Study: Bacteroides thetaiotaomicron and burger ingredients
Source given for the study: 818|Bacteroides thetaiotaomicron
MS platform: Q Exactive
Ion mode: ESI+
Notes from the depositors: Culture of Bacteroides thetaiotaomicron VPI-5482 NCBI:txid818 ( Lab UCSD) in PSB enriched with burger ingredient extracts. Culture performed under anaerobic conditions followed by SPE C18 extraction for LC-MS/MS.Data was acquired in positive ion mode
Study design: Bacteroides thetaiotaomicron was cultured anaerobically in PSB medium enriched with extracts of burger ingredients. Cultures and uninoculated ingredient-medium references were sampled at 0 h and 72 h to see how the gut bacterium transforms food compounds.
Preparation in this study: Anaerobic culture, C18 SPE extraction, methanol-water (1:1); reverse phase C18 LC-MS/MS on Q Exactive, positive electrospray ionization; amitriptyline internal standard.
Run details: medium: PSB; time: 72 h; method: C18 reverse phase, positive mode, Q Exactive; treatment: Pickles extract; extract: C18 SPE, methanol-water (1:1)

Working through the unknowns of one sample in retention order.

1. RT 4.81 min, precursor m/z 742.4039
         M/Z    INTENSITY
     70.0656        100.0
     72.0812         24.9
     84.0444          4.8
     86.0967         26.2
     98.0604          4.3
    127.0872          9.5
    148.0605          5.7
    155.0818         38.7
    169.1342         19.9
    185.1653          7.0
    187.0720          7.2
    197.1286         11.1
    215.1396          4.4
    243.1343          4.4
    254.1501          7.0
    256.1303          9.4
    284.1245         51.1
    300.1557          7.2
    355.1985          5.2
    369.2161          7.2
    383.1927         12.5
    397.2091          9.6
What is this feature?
Small ions: 169.1342 C9H17N2O+, 155.0818 C7H11N2O2+, 127.0872 C6H11N2O+, 86.0967 C5H12N+, 72.0812 C4H10N+, 70.0656 C4H8N+. Often a marker: 86.0967 (leucine or isoleucine immonium), 70.0656 (proline immonium); isomers are possible. No confident formula. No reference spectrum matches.

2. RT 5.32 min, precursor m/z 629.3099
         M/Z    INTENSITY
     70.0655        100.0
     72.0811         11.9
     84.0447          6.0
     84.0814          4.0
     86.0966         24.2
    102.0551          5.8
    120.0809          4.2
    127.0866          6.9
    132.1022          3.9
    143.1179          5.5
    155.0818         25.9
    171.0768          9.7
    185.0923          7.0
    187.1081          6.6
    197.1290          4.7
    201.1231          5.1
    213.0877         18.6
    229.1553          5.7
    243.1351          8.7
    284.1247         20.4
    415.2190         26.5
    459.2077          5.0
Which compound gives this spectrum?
Small ions: 171.0768 C7H11N2O3+, 155.0818 C7H11N2O2+, 143.1179 C7H15N2O+, 127.0866 C6H11N2O+, 102.0551 C4H8NO2+, 86.0966 C5H12N+, 84.0447 C4H6NO+, 72.0811 C4H10N+, 70.0655 C4H8N+. Often a marker: 86.0966 (leucine or isoleucine immonium), 70.0655 (proline immonium); isomers are possible. No confident formula. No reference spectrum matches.

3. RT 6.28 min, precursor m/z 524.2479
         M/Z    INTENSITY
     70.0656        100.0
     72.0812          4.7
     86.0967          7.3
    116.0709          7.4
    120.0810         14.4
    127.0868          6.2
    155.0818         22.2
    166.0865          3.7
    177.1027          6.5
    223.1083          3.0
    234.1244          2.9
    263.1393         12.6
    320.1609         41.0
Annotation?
Small ions: 155.0818 C7H11N2O2+, 127.0868 C6H11N2O+, 120.0810 C8H10N+, 116.0709 C5H10NO2+, 86.0967 C5H12N+, 70.0656 C4H8N+. Often a marker: 70.0656 (proline immonium); isomers are possible. No confident formula. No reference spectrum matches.

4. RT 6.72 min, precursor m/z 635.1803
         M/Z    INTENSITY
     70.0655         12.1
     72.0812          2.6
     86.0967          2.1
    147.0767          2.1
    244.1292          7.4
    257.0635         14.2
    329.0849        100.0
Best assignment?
Small ions: 70.0655 C4H8N+. No confident formula. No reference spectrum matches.

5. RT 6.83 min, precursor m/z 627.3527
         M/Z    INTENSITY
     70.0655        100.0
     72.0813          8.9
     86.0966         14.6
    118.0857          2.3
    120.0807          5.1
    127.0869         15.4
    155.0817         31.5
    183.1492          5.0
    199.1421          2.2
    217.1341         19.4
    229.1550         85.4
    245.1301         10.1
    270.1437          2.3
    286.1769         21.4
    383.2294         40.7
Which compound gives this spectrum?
Likely Isoleucine, L-prolyl-phenylalanyl-prolylglycyl-prolyl-, CCC(C)C(NC(=O)C1CCCN1C(=O)CNC(=O)C1CCCN1C(=O)C(Cc1ccccc1)NC(=O)C1CCCN1)C(=O)O or a close isomer (C32H46N6O7, [M+H]+). Class: Polypeptides.
Chance of each structure for C32H46N6O7 [M+H]+: 0.74 Isoleucine, L-prolyl-phenylalanyl-prolylglycyl-prolyl-, CCC(C)C(NC(=O)C1CCCN1C(=O)CNC(=O)C1CCCN1C(=O)C(Cc1ccccc1)NC(=O)C1CCCN1)C(=O)O; 0.26 none of these
Peak assignments: 383.2294: C18H31N4O5+; 286.1769: C13H24N3O4+; 229.1550: C11H21N2O3+; 217.1341: C13H17N2O+; 183.1492: C10H19N2O+; 155.0817: C7H11N2O2+; 127.0869: C6H11N2O+; 120.0807: C8H10N+; 86.0966: C5H12N+; 72.0813: C4H10N+; 70.0655: C4H8N+

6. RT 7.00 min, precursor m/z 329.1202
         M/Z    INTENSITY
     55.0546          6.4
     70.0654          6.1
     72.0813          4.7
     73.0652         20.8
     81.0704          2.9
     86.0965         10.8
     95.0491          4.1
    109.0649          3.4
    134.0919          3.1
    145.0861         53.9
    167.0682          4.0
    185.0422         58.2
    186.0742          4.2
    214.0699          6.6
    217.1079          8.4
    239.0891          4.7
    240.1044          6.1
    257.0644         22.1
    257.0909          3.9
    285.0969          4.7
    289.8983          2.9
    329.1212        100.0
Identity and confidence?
Small ions: 145.0861 C7H13O3+, 109.0649 C7H9O+, 95.0491 C6H7O+, 86.0965 C5H12N+, 73.0652 C4H9O+, 72.0813 C4H10N+, 70.0654 C4H8N+, 55.0546 C4H7+. Often a marker: 86.0965 (leucine or isoleucine immonium); isomers are possible. No confident formula. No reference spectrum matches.

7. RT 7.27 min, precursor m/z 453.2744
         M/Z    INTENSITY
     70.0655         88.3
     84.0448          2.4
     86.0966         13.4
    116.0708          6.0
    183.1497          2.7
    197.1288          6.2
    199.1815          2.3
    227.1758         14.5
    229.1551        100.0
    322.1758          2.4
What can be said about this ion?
Small ions: 116.0708 C5H10NO2+, 86.0966 C5H12N+, 70.0655 C4H8N+. Often a marker: 70.0655 (proline immonium); isomers are possible. Formula candidates: C27H37N2O4+, score 0.15. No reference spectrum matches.

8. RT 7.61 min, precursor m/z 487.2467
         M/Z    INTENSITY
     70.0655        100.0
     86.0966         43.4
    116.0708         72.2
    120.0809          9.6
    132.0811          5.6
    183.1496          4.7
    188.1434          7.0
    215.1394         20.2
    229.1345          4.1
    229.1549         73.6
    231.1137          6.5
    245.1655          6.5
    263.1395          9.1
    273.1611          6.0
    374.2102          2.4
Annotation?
Small ions: 132.0811 C9H10N+, 120.0809 C8H10N+, 116.0708 C5H10NO2+, 86.0966 C5H12N+, 70.0655 C4H8N+. Often a marker: 86.0966 (leucine or isoleucine immonium), 70.0655 (proline immonium); isomers are possible. No confident formula. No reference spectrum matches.
